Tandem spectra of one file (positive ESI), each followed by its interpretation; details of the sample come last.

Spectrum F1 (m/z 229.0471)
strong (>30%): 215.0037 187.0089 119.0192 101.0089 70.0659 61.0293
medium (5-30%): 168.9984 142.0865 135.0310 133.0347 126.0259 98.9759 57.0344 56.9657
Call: No confident formula. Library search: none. CE 27.5.

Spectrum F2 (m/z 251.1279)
strong (>30%): 215.1070 [C14H15O2+] 187.1120 [C13H15O+] 163.1119 [C11H15O+] 145.1014 [C11H13+] 105.0704 [C8H9+] 98.9847 93.0705 [C7H9+] 81.0706 [C6H9+]
medium (5-30%): 233.1537 233.1176 [C14H17O3+] 159.1171 [C12H15+] 137.0600 [C8H9O2+] 121.0652 [C8H9O+] 109.0653 [C7H9O+]
Call: Ion formula C14H19O4+; adduct and structure open. CE 27.5.

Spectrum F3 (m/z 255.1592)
strong (>30%): 255.1588 [precursor] 135.1169 [C10H15+] 107.0859 [C8H11+] 93.0704 [C7H9+] 81.0706 [C6H9+] 79.0549 [C6H7+] 69.0707 [C5H9+] 67.0551 [C5H7+] 57.0344 [C3H5O+]
medium (5-30%): 97.0653 [C6H9O+] 95.0861 [C7H11+] 91.0548 [C7H7+] 83.0498 [C5H7O+] 55.0551 [C4H7+]
Call: Ion C14H23O4+, likely [M+H]+ of C14H22O4; structure open. CE 27.5.

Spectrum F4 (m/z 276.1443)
strong (>30%): 216.1232 [C10H18NO4+]
medium (5-30%): 276.1443 [precursor] 148.0605 [C5H10NO4+] 120.0658 [C4H10NO3+] 86.0971 [C5H12N+] 69.0707 [C5H9+]
weak (<5%): 188.1283 [C9H18NO3+] 142.0865 128.1071 [C7H14NO+] 96.0814 [C6H10N+] 84.0451 [C4H6NO+] 74.0243 68.0503 60.0453
Call: Ion C12H22NO6+, likely [M+H]+ of C12H21NO6; structure open. Class: Carboxylic acids and derivatives. CE 27.5.

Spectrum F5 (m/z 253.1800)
strong (>30%): 253.1801 [precursor] 235.1692 [C15H23O2+] 134.0450 123.0807 [C8H11O+] 111.0445 [C6H7O2+] 109.0652 [C7H9O+] 98.9847 95.0861 [C7H11+] 92.0582 91.0548 [C7H7+] 88.0400 83.0499 [C5H7O+] 81.0706 [C6H9+] 71.0500 [C4H7O+]
Call: Ion formula C15H25O3+; adduct and structure open. CE 27.5.

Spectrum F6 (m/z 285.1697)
strong (>30%): 285.1697 [precursor] 211.1328 [C12H19O3+] 193.1225 [C12H17O2+] 119.0859 [C9H11+] 105.0704 [C8H9+] 95.0497 [C6H7O+] 91.0548 [C7H7+] 85.0291 [C4H5O2+] 83.0862 [C6H11+] 81.0706 [C6H9+] 81.0342 [C5H5O+] 79.0550 [C6H7+] 67.0551 [C5H7+] 57.0344 [C3H5O+]
Call: Ion C15H25O5+, likely [M+H]+ of C15H24O5; structure open. Class: Fatty Acyls. CE 27.5.
Possible structures for C15H24O5 [M+H]+ (probability): O=C(CCCCCCCc1ccco1)OCC(O)CO (in silico), p=0.11; CCC=CCC1C(=O)CCC1CC(=O)OCC(O)CO, p=0.10; none of these, p=0.79

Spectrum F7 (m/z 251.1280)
strong (>30%): 215.1070 [C14H15O2+] 181.1225 [C11H17O2+] 163.1119 [C11H15O+] 145.1014 [C11H13+] 98.9847 93.0705 [C7H9+]
medium (5-30%): 233.1174 [C14H17O3+] 187.1119 [C13H15O+] 173.0962 [C12H13O+] 159.1171 [C12H15+] 121.0651 [C8H9O+] 107.0859 [C8H11+] 105.0704 [C8H9+] 81.0706 [C6H9+]
Call: Ion formula C14H19O4+; adduct and structure open. CE 27.5.

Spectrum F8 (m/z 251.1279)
strong (>30%): 233.1172 [C14H17O3+] 215.1068 [C14H15O2+] 187.1117 [C13H15O+] 181.1225 [C11H17O2+] 173.0963 [C12H13O+] 163.1118 [C11H15O+] 145.1013 [C11H13+] 135.1170 [C10H15+] 109.0652 [C7H9O+] 107.0860 [C8H11+] 105.0704 [C8H9+] 98.9847 93.0704 [C7H9+] 81.0706 [C6H9+]
Call: Ion formula C14H19O4+; adduct and structure open. CE 27.5.

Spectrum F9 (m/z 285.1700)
strong (>30%): 285.1700 [precursor] 211.1333 [C12H19O3+] 193.1226 [C12H17O2+] 147.1172 [C11H15+] 119.0860 [C9H11+] 105.0705 [C8H9+] 95.0498 [C6H7O+] 91.0549 [C7H7+] 85.0292 [C4H5O2+] 83.0863 [C6H11+] 81.0706 [C6H9+] 81.0343 [C5H5O+] 67.0551 [C5H7+] 57.0344 [C3H5O+]
Call: Ion C15H25O5+, likely [M+H]+ of C15H24O5; structure open. CE 27.5.
Possible structures for C15H24O5 [M+H]+ (probability): O=C(CCCCCCCc1ccco1)OCC(O)CO (in silico), p=0.11; CCC=CCC1C(=O)CCC1CC(=O)OCC(O)CO, p=0.10; none of these, p=0.79

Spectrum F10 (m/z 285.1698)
strong (>30%): 285.1697 [precursor] 211.1329 [C12H19O3+] 193.1226 [C12H17O2+] 119.0859 [C9H11+] 105.0704 [C8H9+] 95.0498 [C6H7O+] 91.0549 [C7H7+] 85.0291 [C4H5O2+] 83.0862 [C6H11+] 81.0706 [C6H9+] 81.0342 [C5H5O+] 79.0550 [C6H7+] 67.0551 [C5H7+] 57.0344 [C3H5O+]
Call: Ion C15H25O5+, likely [M+H]+ of C15H24O5; structure open. CE 27.5.
Possible structures for C15H24O5 [M+H]+ (probability): O=C(CCCCCCCc1ccco1)OCC(O)CO (in silico), p=0.11; CCC=CCC1C(=O)CCC1CC(=O)OCC(O)CO, p=0.10; none of these, p=0.79

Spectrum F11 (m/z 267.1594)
strong (>30%): 267.1594 [precursor] 81.0343 [C5H5O+]
medium (5-30%): 193.1227 [C12H17O2+] 175.1119 [C12H15O+] 157.1015 [C12H13+] 119.0860 [C9H11+] 105.0705 [C8H9+] 95.0498 [C6H7O+] 91.0549 [C7H7+] 83.0863 [C6H11+] 81.0706 [C6H9+] 79.0550 [C6H7+] 67.0551 [C5H7+] 57.0344 [C3H5O+]
Call: Ion C15H23O4+, likely [M+H]+ of C15H22O4; structure open. CE 27.5.
Possible structures for C15H22O4 [M+H]+ (probability): O=C(CCCCCCCc1ccco1)OCC1CO1 (in silico), p=0.14; none of these, p=0.86

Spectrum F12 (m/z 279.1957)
strong (>30%): 201.1640 [C15H21+] 149.0235
medium (5-30%): 219.1746 [C15H23O+] 159.1171 [C12H15+] 145.1014 [C11H13+] 131.0858 [C10H11+] 121.1015 [C9H13+] 119.0859 [C9H11+] 107.0860 [C8H11+] 105.0704 [C8H9+] 95.0862 [C7H11+] 93.0705 [C7H9+] 81.0707 [C6H9+] 57.0708 [C4H9+]
Call: Ion formula C17H27O3+; adduct and structure open. CE 27.5.

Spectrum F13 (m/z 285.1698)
strong (>30%): 285.1698 [precursor] 211.1330 [C12H19O3+] 193.1227 [C12H17O2+] 119.0860 [C9H11+] 105.0704 [C8H9+] 95.0498 [C6H7O+] 91.0549 [C7H7+] 85.0291 [C4H5O2+] 83.0863 [C6H11+] 81.0706 [C6H9+] 81.0343 [C5H5O+] 79.0550 [C6H7+] 67.0551 [C5H7+] 57.0344 [C3H5O+]
Call: Ion C15H25O5+, likely [M+H]+ of C15H24O5; structure open. CE 27.5.
Possible structures for C15H24O5 [M+H]+ (probability): O=C(CCCCCCCc1ccco1)OCC(O)CO (in silico), p=0.11; CCC=CCC1C(=O)CCC1CC(=O)OCC(O)CO, p=0.10; none of these, p=0.79

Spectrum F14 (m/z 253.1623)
strong (>30%): 253.1624 [precursor] 119.0859 [C9H11+] 105.0704 [C8H9+]
medium (5-30%): 203.1797 [C15H23+] 147.1170 [C11H15+] 133.1014 [C10H13+] 121.1016 [C9H13+] 109.1018 [C8H13+] 107.0860 [C8H11+] 98.9847 95.0862 [C7H11+] 93.0705 [C7H9+] 81.0706 [C6H9+] 69.0707 [C5H9+]
Call: Best ion formula, uncertain: C15H25OS+. CE 27.5.

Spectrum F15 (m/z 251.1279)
strong (>30%): 163.1119 [C11H15O+] 145.1013 [C11H13+] 98.9847
medium (5-30%): 233.1174 [C14H17O3+] 215.1069 [C14H15O2+] 191.1069 [C12H15O2+] 187.1121 [C13H15O+] 181.1225 [C11H17O2+] 173.0965 [C12H13O+] 107.0860 [C8H11+] 105.0704 [C8H9+] 93.0705 [C7H9+] 81.0707 [C6H9+] 79.0550 [C6H7+]
Call: Ion formula C14H19O4+; adduct and structure open. CE 27.5.

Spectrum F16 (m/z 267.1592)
strong (>30%): 267.1593 [precursor] 81.0342 [C5H5O+]
medium (5-30%): 193.1225 [C12H17O2+] 175.1118 [C12H15O+] 157.1012 [C12H13+] 119.0859 [C9H11+] 105.0703 [C8H9+] 95.0497 [C6H7O+] 91.0548 [C7H7+] 83.0862 [C6H11+] 81.0705 [C6H9+] 79.0550 [C6H7+] 67.0551 [C5H7+] 57.0344 [C3H5O+]
Call: Ion C15H23O4+, likely [M+H]+ of C15H22O4; structure open. CE 27.5.
Possible structures for C15H22O4 [M+H]+ (probability): O=C(CCCCCCCc1ccco1)OCC1CO1 (in silico), p=0.14; none of these, p=0.86

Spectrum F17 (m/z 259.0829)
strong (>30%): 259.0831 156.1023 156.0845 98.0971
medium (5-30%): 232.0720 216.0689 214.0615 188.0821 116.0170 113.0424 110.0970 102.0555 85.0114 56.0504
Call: Neutral losses: HCN to 232.0720, CH3NO to 214.0615. By mass alone: 156.1023 C8H14NO2+, 110.0970 C7H12N+, 102.0555 C4H8NO2+, 98.0971 C6H12N+. No confident formula. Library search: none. CE 27.5.

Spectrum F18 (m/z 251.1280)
strong (>30%): 233.1176 [C14H17O3+] 215.1070 [C14H15O2+] 187.1121 [C13H15O+] 163.1121 [C11H15O+] 145.1014 [C11H13+] 105.0704 [C8H9+] 98.9848 93.0705 [C7H9+]
medium (5-30%): 173.0965 [C12H13O+] 159.1172 [C12H15+] 121.0652 [C8H9O+] 109.0654 [C7H9O+] 81.0707 [C6H9+] 79.0550 [C6H7+]
Call: Ion formula C14H19O4+; adduct and structure open. CE 27.5.

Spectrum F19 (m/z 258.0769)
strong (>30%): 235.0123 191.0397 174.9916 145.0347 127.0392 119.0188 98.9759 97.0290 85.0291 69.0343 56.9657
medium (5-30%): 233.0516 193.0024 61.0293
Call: By mass alone: 97.0290 C5H5O2+. No confident formula. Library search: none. CE 27.5.

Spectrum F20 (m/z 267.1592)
strong (>30%): 267.1591 [precursor] 81.0342 [C5H5O+]
medium (5-30%): 193.1226 [C12H17O2+] 175.1119 [C12H15O+] 119.0858 [C9H11+] 105.0703 [C8H9+] 95.0497 [C6H7O+] 93.0705 [C7H9+] 91.0548 [C7H7+] 83.0862 [C6H11+] 81.0706 [C6H9+] 79.0550 [C6H7+] 67.0551 [C5H7+] 57.0344 [C3H5O+]
Call: Ion C15H23O4+, likely [M+H]+ of C15H22O4; structure open. CE 27.5.
Possible structures for C15H22O4 [M+H]+ (probability): O=C(CCCCCCCc1ccco1)OCC1CO1 (in silico), p=0.14; none of these, p=0.86

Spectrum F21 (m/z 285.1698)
strong (>30%): 285.1696 [precursor] 193.1226 [C12H17O2+] 81.0342 [C5H5O+]
medium (5-30%): 267.1593 [C15H23O4+] 211.1330 [C12H19O3+] 175.1120 [C12H15O+] 147.1170 [C11H15+] 105.0705 [C8H9+] 95.0498 [C6H7O+] 91.0549 [C7H7+] 85.0291 [C4H5O2+] 83.0863 [C6H11+] 81.0706 [C6H9+] 79.0550 [C6H7+]
Call: Ion C15H25O5+, likely [M+H]+ of C15H24O5; structure open. Class: Fatty Acyls. CE 27.5.
Possible structures for C15H24O5 [M+H]+ (probability): O=C(CCCCCCCc1ccco1)OCC(O)CO (in silico), p=0.11; CCC=CCC1C(=O)CCC1CC(=O)OCC(O)CO, p=0.10; none of these, p=0.79

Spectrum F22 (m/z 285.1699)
strong (>30%): 285.1699 [precursor] 211.1332 [C12H19O3+] 193.1227 [C12H17O2+] 105.0704 [C8H9+] 95.0498 [C6H7O+] 91.0549 [C7H7+] 85.0292 [C4H5O2+] 83.0863 [C6H11+] 81.0707 [C6H9+] 81.0343 [C5H5O+] 79.0551 [C6H7+] 67.0551 [C5H7+] 57.0344 [C3H5O+]
medium (5-30%): 119.0859 [C9H11+]
Call: Ion C15H25O5+, likely [M+H]+ of C15H24O5; structure open. CE 27.5.
Possible structures for C15H24O5 [M+H]+ (probability): O=C(CCCCCCCc1ccco1)OCC(O)CO (in silico), p=0.11; CCC=CCC1C(=O)CCC1CC(=O)OCC(O)CO, p=0.10; none of these, p=0.79

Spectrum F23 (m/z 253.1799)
strong (>30%): 98.9847 85.0655 [C5H9O+] 71.0500 [C4H7O+]
medium (5-30%): 235.1693 [C15H23O2+] 149.0965 [C10H13O+] 147.1169 [C11H15+] 119.0859 [C9H11+] 113.0601 [C6H9O2+] 107.0860 [C8H11+] 105.0703 [C8H9+] 93.0705 [C7H9+] 91.0549 [C7H7+] 81.0706 [C6H9+] 79.0550 [C6H7+]
Call: Ion formula C15H25O3+; adduct and structure open. CE 27.5.

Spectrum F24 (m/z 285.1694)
strong (>30%): 193.1225 [C12H17O2+] 81.0342 [C5H5O+]
medium (5-30%): 285.1699 [precursor] 267.1591 [C15H23O4+] 211.1328 [C12H19O3+] 175.1120 [C12H15O+] 105.0703 [C8H9+] 95.0497 [C6H7O+] 91.0548 [C7H7+] 85.0291 [C4H5O2+] 83.0862 [C6H11+] 81.0706 [C6H9+] 79.0549 [C6H7+] 67.0551 [C5H7+]
Call: Ion C15H25O5+, likely [M+H]+ of C15H24O5; structure open. CE 27.5.
Possible structures for C15H24O5 [M+H]+ (probability): O=C(CCCCCCCc1ccco1)OCC(O)CO (in silico), p=0.11; CCC=CCC1C(=O)CCC1CC(=O)OCC(O)CO, p=0.10; none of these, p=0.79

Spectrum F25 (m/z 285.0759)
strong (>30%): 285.0758 [precursor] 270.0523 [C15H10O5+•] 242.0574 [C14H10O4+•]
weak (<5%): 213.0550 165.1279 147.1170 119.0856 111.0446 109.1015 105.0703 101.0597 95.0860 81.0706 67.0551 [C5H7+]
Call: Tentatively Acacetin, COc1ccc(-c2cc(=O)c3c(O)cc(O)cc3o2)cc1 or a related isomer (C16H12O5, [M+H]+). CE 27.5.
Possible structures for C16H12O5 [M+H]+ (probability): Acacetin, COc1ccc(-c2cc(=O)c3c(O)cc(O)cc3o2)cc1, p=0.20; Genkwanin, COc1cc(O)c2c(=O)cc(-c3ccc(O)cc3)oc2c1, p=0.08; none of these, p=0.72

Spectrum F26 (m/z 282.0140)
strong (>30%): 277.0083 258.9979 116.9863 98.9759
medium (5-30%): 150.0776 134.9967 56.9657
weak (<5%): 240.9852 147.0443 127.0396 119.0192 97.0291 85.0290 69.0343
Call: Probably not a sample metabolite as such: calcium adduct ion, CaC6H12NO9+. CE 27.5.

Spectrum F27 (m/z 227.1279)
strong (>30%): 227.1280 [precursor] 209.1174 [C12H17O3+] 191.1068 [C12H15O2+] 167.1069 [C10H15O2+ from *C1CCC(=O)C1CC=CCCO] 149.0964 [C10H13O+] 131.0858 [C10H11+] 85.0655 [C5H9O+ from *CC=CCCO]
medium (5-30%): 163.1120 [C11H15O+] 145.1014 [C11H13+] 121.1015 [C9H13+] 107.0860 [C8H11+] 93.0705 [C7H9+] 79.0549 [C6H7+] 67.0551 [C5H7+]
Call: [M+H]+ of C12H18O4, probably 12-hydroxyjasmonic acid, O=C(O)CC1CCC(=O)C1CC=CCCO. CE 27.5.
Possible structures for C12H18O4 [M+H]+ (probability): 12-hydroxyjasmonic acid, O=C(O)CC1CCC(=O)C1CC=CCCO, p=0.88; 5-[2-(5-acetyloxolan-2-yl)ethyl]oxolan-2-one, CC(=O)C1CCC(CCC2CCC(=O)O2)O1, p=0.03; none of these, p=0.09

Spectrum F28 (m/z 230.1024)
strong (>30%): 230.1025 [precursor] 147.0442 [C9H7O2+] 134.0450 [C4H8NO4+] 88.0400 [C3H6NO2+] 69.0707 [C5H9+]
medium (5-30%): 212.0918 [C10H14NO4+] 184.0967 [C9H14NO3+] 166.0863 [C9H12NO2+] 161.0124 143.0018 119.0495 [C8H7O+] 116.0347 [C4H6NO3+] 91.0549 [C7H7+] 74.0245 [C2H4NO2+]
Call: Ion C10H16NO5+, likely [M+H]+ of C10H15NO5; structure open. Class: Carboxylic acids and derivatives. CE 27.5.
Possible structures for C10H15NO5 [M+H]+ (probability): 2-(cyclopentanecarbonylamino)butanedioic acid, O=C(O)CC(NC(=O)C1CCCC1)C(=O)O, p=0.12; CCCC=CC(=O)NC(CC(=O)O)C(=O)O (in silico), p=0.11; none of these, p=0.77

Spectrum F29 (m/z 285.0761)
strong (>30%): 285.0760 [precursor] 270.0526 [C15H10O5+•] 242.0576 [C14H10O4+•]
medium (5-30%): 81.0706
weak (<5%): 268.1337 213.0544 147.1171 107.0859 105.0705 95.0861 93.0704 91.0549 79.0550 67.0552
Call: Tentatively Acacetin, COc1ccc(-c2cc(=O)c3c(O)cc(O)cc3o2)cc1 or a related isomer (C16H12O5, [M+H]+). CE 27.5.
Possible structures for C16H12O5 [M+H]+ (probability): Acacetin, COc1ccc(-c2cc(=O)c3c(O)cc(O)cc3o2)cc1, p=0.20; Genkwanin, COc1cc(O)c2c(=O)cc(-c3ccc(O)cc3)oc2c1, p=0.08; none of these, p=0.72

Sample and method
Species named by the depositors: Biancaea decapetala
MS platform: Q Exactive
Title: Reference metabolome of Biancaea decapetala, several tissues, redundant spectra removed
